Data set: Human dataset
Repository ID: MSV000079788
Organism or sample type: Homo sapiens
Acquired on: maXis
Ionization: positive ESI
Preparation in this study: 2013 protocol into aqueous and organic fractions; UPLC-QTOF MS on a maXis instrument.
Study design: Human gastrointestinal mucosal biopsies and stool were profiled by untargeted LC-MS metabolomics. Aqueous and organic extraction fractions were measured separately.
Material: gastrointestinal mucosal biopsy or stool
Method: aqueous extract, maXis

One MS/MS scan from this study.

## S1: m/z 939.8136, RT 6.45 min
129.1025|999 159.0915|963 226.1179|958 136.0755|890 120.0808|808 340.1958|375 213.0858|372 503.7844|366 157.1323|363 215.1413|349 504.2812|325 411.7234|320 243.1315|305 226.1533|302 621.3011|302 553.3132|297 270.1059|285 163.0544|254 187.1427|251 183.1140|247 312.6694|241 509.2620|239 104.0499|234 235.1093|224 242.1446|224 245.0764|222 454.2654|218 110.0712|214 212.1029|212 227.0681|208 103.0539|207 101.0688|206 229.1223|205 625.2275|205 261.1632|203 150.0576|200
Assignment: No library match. No formula scored well. By mass alone: 104.0499 C7H6N+.
